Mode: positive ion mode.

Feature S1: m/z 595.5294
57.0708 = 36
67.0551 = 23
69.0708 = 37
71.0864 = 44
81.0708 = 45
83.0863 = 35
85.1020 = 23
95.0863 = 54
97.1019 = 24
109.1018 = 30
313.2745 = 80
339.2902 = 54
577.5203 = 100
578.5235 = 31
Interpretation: C37H71O5+; most likely C37H70O5 as [M+H]+. No structure assigned. Likely class: Glycerolipids. Retention time: 14.0 min.
Fragment ions: 57.0708 C4H9+; 67.0551 C5H7+; 69.0708 C5H9+; 71.0864 C5H11+; 81.0708 C6H9+; 83.0863 C6H11+; 85.1020 C6H13+; 95.0863 C7H11+; 97.1019 C7H13+; 109.1018 C8H13+; 313.2745 C19H37O3+; 339.2902 C21H39O3+; 577.5203 C37H69O4+ (loss of H2O)

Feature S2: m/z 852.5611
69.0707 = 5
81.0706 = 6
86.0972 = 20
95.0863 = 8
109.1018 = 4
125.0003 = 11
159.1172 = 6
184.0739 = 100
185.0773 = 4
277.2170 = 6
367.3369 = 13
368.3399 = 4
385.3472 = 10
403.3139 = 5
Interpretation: Fragments with one fitting formula: 95.0863 C7H11+, 86.0972 C5H12N+, 81.0706 C6H9+. Retention time: 14.2 min.

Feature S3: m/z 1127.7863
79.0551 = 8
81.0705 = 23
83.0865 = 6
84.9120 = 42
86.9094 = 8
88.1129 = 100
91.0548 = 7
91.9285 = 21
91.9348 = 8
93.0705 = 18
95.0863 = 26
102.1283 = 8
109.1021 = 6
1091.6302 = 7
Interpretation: Fragments with one fitting formula: 109.1021 C8H13+, 102.1283 C6H16N+, 95.0863 C7H11+, 93.0705 C7H9+, 91.0548 C7H7+, 88.1129 C5H14N+, 83.0865 C6H11+, 81.0705 C6H9+, 79.0551 C6H7+. Retention time: 14.3 min.

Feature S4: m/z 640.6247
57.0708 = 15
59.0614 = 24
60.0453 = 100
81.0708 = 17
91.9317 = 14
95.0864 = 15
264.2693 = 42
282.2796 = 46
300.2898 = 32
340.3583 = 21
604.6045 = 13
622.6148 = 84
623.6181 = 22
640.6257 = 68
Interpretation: A weak lead: Cer 40:0;O3, C40H81NO4, [M+H]+. Retention time: 14.3 min.
Fragment ions: 57.0708 C4H9+; 60.0453 C2H6NO+; 81.0708 C6H9+; 95.0864 C7H11+; 264.2693 C18H34N+; 282.2796 C18H36NO+; 300.2898 C18H38NO2+; 340.3583 C22H46NO+; 604.6045 C40H78NO2+ (loss of 2 H2O); 622.6148 C40H80NO3+ (loss of H2O); 640.6257 C40H82NO4+ (precursor)

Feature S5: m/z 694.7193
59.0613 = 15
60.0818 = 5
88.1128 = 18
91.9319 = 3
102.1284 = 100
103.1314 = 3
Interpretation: Tentative formulas, best first: C44H92N3O2+ 0.21. Fragments with one fitting formula: 102.1284 C6H16N+, 88.1128 C5H14N+, 60.0818 C3H10N+, 59.0613 C2H7N2+. Retention time: 14.3 min.

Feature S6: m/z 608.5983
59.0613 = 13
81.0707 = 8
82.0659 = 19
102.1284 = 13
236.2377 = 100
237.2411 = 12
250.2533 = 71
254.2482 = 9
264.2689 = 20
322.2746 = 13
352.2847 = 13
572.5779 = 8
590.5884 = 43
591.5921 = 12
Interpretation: C39H78NO3+; most likely C39H77NO3 as [M+H]+. No structure assigned. Likely class: Sphingolipids. Retention time: 14.4 min.
Fragment ions: 81.0707 C6H9+; 82.0659 C5H8N+; 102.1284 C6H16N+; 236.2377 C16H30N+; 250.2533 C17H32N+; 254.2482 C16H32NO+; 264.2689 C18H34N+; 322.2746 C20H36NO2+; 572.5779 C39H74NO+ (loss of 2 H2O); 590.5884 C39H76NO2+ (loss of H2O)

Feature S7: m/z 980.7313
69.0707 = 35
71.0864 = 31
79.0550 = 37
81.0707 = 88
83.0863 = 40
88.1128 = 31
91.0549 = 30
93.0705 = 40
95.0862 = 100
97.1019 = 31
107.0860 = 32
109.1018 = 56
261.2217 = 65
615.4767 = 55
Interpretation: Fragments with one fitting formula: 109.1018 C8H13+, 107.0860 C8H11+, 97.1019 C7H13+, 95.0862 C7H11+, 93.0705 C7H9+, 91.0549 C7H7+, 88.1128 C5H14N+, 83.0863 C6H11+, 81.0707 C6H9+, 79.0550 C6H7+, 71.0864 C5H11+, 69.0707 C5H9+. Often a marker: 91.0549 (benzyl or tropylium); isomers are possible. Retention time: 14.7 min.

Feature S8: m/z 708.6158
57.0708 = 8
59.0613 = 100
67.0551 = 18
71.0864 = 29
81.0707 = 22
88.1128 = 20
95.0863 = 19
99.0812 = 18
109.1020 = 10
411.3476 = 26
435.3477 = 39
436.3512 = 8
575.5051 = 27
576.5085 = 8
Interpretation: Composition C43H82NO6+; not identified further. Likely class: Glycerolipids. Retention time: 14.7 min.
Fragment ions: 57.0708 C4H9+; 67.0551 C5H7+; 71.0864 C5H11+; 81.0707 C6H9+; 95.0863 C7H11+; 99.0812 C6H11O+; 109.1020 C8H13+; 411.3476 C25H47O4+; 435.3477 C27H47O4+; 575.5051 C37H67O4+ (loss of C6H15NO2)

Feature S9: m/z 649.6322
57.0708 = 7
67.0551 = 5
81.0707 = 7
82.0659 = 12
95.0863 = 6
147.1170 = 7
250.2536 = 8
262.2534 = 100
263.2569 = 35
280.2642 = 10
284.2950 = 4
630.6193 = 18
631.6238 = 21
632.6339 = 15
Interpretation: Likely the lipid Cer 42:2;O2 (C42H81NO3, [M+H]+). The selected precursor is its M+1 isotope peak. Retention time: 14.7 min.

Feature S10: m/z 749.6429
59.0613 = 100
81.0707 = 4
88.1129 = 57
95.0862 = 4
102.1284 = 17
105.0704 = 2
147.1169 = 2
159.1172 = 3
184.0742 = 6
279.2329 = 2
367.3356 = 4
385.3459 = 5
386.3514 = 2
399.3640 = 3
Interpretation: Tentative composition C45H85N2O6+. This ion alone may not settle the call. Retention time: 14.7 min.
Fragment ions: 59.0613 C2H7N2+; 88.1129 C5H14N+; 95.0862 C7H11+; 102.1284 C6H16N+

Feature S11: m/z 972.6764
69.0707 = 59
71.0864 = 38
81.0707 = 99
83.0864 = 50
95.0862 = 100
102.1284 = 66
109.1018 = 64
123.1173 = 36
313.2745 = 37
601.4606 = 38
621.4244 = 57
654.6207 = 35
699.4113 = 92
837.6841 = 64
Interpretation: Fragments with one fitting formula: 123.1173 C9H15+, 109.1018 C8H13+, 102.1284 C6H16N+, 95.0862 C7H11+, 83.0864 C6H11+, 81.0707 C6H9+, 71.0864 C5H11+, 69.0707 C5H9+. Retention time: 14.7 min.

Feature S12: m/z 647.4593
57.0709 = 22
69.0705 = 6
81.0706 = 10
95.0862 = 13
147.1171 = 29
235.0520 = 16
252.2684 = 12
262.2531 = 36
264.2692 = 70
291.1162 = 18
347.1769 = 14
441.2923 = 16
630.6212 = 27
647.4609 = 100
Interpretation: Composition C42H64O3P+; not identified further. A better scan would help confirm this. Retention time: 14.8 min.

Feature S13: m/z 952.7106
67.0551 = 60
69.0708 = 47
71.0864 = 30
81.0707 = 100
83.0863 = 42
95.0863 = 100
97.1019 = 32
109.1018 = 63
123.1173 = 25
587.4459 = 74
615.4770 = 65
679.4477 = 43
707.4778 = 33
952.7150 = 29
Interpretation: Fragments with one fitting formula: 123.1173 C9H15+, 109.1018 C8H13+, 97.1019 C7H13+, 95.0863 C7H11+, 83.0863 C6H11+, 81.0707 C6H9+, 71.0864 C5H11+, 69.0708 C5H9+, 67.0551 C5H7+. Retention time: 14.8 min.

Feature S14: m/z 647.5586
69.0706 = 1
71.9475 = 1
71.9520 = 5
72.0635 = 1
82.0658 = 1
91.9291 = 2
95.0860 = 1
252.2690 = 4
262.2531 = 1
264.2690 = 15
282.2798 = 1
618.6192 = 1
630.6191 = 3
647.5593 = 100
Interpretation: Tentative composition C39H76NaO5+. A better scan would help confirm this. Retention time: 14.8 min.

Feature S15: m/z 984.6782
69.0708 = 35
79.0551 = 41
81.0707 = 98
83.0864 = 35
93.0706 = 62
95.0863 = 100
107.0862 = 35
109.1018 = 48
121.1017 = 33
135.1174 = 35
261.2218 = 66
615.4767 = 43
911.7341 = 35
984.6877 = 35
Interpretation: Fragments with one fitting formula: 135.1174 C10H15+, 121.1017 C9H13+, 109.1018 C8H13+, 107.0862 C8H11+, 95.0863 C7H11+, 93.0706 C7H9+, 83.0864 C6H11+, 81.0707 C6H9+, 79.0551 C6H7+, 69.0708 C5H9+. Retention time: 14.9 min.

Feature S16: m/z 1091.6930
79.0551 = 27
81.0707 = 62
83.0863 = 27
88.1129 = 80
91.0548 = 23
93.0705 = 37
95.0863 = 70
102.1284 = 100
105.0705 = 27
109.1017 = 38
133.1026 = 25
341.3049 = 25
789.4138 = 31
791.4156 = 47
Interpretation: Fragments with one fitting formula: 133.1026 C10H13+, 109.1017 C8H13+, 105.0705 C8H9+, 102.1284 C6H16N+, 95.0863 C7H11+, 93.0705 C7H9+, 91.0548 C7H7+, 88.1129 C5H14N+, 83.0863 C6H11+, 81.0707 C6H9+, 79.0551 C6H7+. Often a marker: 91.0548 (benzyl or tropylium); isomers are possible. Retention time: 14.9 min.

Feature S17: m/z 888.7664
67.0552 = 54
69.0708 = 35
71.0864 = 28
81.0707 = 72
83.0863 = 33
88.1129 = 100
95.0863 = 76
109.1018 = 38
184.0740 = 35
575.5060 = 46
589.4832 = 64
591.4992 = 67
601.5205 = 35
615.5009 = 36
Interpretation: Fragments with one fitting formula: 109.1018 C8H13+, 95.0863 C7H11+, 88.1129 C5H14N+, 83.0863 C6H11+, 81.0707 C6H9+, 71.0864 C5H11+, 69.0708 C5H9+, 67.0552 C5H7+. Retention time: 14.9 min.

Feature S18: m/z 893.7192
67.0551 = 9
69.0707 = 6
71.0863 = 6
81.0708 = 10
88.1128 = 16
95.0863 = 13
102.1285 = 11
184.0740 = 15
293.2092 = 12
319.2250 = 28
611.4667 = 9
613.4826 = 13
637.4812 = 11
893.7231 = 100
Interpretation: Fragments with one fitting formula: 102.1285 C6H16N+, 95.0863 C7H11+, 88.1128 C5H14N+, 81.0708 C6H9+, 71.0863 C5H11+, 69.0707 C5H9+, 67.0551 C5H7+. Retention time: 15.0 min.

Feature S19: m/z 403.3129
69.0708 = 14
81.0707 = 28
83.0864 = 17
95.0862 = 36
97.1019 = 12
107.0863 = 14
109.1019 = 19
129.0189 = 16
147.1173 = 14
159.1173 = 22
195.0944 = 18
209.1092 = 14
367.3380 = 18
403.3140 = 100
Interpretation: Tentative formulas, best first: C28H39N2+ 0.08. Losses from the precursor: HCl to 367.3380. Fragments with one fitting formula: 147.1173 C11H15+, 109.1019 C8H13+, 107.0863 C8H11+, 97.1019 C7H13+, 95.0862 C7H11+, 83.0864 C6H11+, 81.0707 C6H9+, 69.0708 C5H9+. Retention time: 15.0 min.

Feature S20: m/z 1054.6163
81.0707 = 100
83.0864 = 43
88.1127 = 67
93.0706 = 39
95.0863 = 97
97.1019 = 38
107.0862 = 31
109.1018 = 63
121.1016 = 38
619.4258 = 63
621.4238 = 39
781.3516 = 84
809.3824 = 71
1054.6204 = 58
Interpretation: Fragments with one fitting formula: 121.1016 C9H13+, 109.1018 C8H13+, 107.0862 C8H11+, 97.1019 C7H13+, 95.0863 C7H11+, 93.0706 C7H9+, 88.1127 C5H14N+, 83.0864 C6H11+, 81.0707 C6H9+. Retention time: 15.1 min.

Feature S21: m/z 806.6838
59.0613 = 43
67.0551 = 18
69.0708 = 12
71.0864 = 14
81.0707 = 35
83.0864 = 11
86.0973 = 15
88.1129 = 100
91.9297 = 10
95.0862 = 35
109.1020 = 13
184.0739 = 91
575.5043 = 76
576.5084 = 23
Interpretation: Fragments with one fitting formula: 109.1020 C8H13+, 95.0862 C7H11+, 88.1129 C5H14N+, 86.0973 C5H12N+, 83.0864 C6H11+, 81.0707 C6H9+, 71.0864 C5H11+, 69.0708 C5H9+, 67.0551 C5H7+, 59.0613 C2H7N2+. Retention time: 15.1 min.

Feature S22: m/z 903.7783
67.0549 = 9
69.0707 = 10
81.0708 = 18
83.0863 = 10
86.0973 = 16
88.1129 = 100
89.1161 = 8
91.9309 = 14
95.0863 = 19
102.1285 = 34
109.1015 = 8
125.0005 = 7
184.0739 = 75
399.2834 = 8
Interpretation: Fragments with one fitting formula: 109.1015 C8H13+, 102.1285 C6H16N+, 95.0863 C7H11+, 88.1129 C5H14N+, 86.0973 C5H12N+, 83.0863 C6H11+, 81.0708 C6H9+, 69.0707 C5H9+, 67.0549 C5H7+. Retention time: 15.1 min.

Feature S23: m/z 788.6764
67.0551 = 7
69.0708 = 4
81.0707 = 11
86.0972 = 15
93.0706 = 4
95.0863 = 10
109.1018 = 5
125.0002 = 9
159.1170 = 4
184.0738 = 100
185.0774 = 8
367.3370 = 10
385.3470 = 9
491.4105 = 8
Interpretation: Fragments with one fitting formula: 95.0863 C7H11+, 86.0972 C5H12N+, 81.0707 C6H9+, 67.0551 C5H7+. Retention time: 15.1 min.

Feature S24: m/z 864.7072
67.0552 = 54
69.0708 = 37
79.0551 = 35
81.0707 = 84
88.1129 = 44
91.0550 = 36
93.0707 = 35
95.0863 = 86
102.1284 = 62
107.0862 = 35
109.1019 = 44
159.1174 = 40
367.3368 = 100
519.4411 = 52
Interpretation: Tentative composition C55H94NO6+. Retention time: 15.2 min.
Fragment ions: 67.0552 C5H7+; 69.0708 C5H9+; 79.0551 C6H7+; 81.0707 C6H9+; 91.0550 C7H7+; 93.0707 C7H9+; 95.0863 C7H11+; 107.0862 C8H11+; 109.1019 C8H13+; 159.1174 C12H15+; 367.3368 C27H43+; 519.4411 C33H59O4+

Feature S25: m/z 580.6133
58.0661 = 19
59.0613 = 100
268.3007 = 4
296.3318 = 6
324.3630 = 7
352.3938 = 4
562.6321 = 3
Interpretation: Tentative formulas, best first: C37H78N3O+ 0.19. Fragments with one fitting formula: 59.0613 C2H7N2+, 58.0661 C3H8N+. Retention time: 15.3 min.

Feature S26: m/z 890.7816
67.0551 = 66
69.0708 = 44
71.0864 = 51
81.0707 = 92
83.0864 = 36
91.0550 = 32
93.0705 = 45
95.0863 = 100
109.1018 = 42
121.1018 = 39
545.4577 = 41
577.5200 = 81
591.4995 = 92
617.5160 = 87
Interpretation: Tentative composition C55H104NO7+. A better scan would help confirm this. Retention time: 15.3 min.
Fragment ions: 67.0551 C5H7+; 69.0708 C5H9+; 71.0864 C5H11+; 81.0707 C6H9+; 83.0864 C6H11+; 91.0550 C7H7+; 93.0705 C7H9+; 95.0863 C7H11+; 109.1018 C8H13+; 121.1018 C9H13+; 545.4577 C35H61O4+; 577.5200 C37H69O4+; 591.4995 C37H67O5+; 617.5160 C39H69O5+

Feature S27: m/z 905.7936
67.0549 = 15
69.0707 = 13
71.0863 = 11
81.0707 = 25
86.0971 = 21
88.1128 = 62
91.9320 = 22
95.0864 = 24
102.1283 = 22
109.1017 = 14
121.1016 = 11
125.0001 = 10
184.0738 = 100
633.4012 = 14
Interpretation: Fragments with one fitting formula: 121.1016 C9H13+, 109.1017 C8H13+, 102.1283 C6H16N+, 95.0864 C7H11+, 88.1128 C5H14N+, 86.0971 C5H12N+, 81.0707 C6H9+, 71.0863 C5H11+, 69.0707 C5H9+, 67.0549 C5H7+. Retention time: 15.3 min.

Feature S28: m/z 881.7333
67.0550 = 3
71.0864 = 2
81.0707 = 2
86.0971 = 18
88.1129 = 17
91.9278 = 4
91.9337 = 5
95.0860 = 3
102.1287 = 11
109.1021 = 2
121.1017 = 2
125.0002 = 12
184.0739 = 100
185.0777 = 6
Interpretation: Fragments with one fitting formula: 102.1287 C6H16N+, 88.1129 C5H14N+, 86.0971 C5H12N+. Retention time: 15.4 min.

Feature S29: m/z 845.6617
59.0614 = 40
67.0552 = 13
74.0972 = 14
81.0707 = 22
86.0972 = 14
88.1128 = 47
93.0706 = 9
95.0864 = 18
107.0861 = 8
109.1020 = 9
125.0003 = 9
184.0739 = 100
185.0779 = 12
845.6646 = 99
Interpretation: Fragments with one fitting formula: 109.1020 C8H13+, 107.0861 C8H11+, 95.0864 C7H11+, 93.0706 C7H9+, 88.1128 C5H14N+, 86.0972 C5H12N+, 81.0707 C6H9+, 74.0972 C4H12N+, 67.0552 C5H7+, 59.0614 C2H7N2+. Retention time: 15.4 min.

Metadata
Sample origin: Homo sapiens
Mass spectrometer: Q-Exactive
Preparation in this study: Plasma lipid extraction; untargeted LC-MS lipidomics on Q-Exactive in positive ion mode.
Material: plasma
Clinical group: normal control
Method: positive mode LC-MS, Q-Exactive
Project: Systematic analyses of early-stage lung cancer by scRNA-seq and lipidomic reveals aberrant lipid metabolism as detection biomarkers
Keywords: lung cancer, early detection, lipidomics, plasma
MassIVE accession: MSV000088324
